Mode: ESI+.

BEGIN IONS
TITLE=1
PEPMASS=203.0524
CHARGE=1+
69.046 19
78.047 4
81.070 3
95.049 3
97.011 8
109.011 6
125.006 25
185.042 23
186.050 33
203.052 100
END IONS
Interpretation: Tentatively Diphenylsulfoxide, [O-][S+](c1ccccc1)c1ccccc1 (C12H10OS, [M+H]+). Class: Benzene and substituted derivatives. Eluted at 265 s.
Peaks: 78.047 C6H6+•; 95.049 C6H7O+; 97.011 C5H5S+; 109.011 C6H5S+ (C6H6O lost); 125.006 C6H5OS+ (C6H6 lost); 185.042 C12H9S+ (H2O lost); 186.050 C12H10S+•; 203.052 C12H11OS+ precursor
Candidates for C12H10OS [M+H]+, with the chance of each: Diphenylsulfoxide, [O-][S+](c1ccccc1)c1ccccc1 58%; other 42%

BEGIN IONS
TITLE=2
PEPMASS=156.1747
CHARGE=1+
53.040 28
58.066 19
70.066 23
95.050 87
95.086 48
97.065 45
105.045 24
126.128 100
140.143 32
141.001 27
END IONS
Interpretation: Tentative composition C10H22N+. Some main peaks are unassigned, so the spectrum may be mixed. Eluted at 262 s.

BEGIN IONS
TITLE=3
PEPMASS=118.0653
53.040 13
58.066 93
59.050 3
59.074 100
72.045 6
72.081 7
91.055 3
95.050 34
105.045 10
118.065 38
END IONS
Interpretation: Ion formula C8H8N+; adduct and structure open. Eluted at 262 s.

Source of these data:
Species named by the depositors: Water
Method: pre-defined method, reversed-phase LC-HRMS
Material: drinking water passive sampler extract
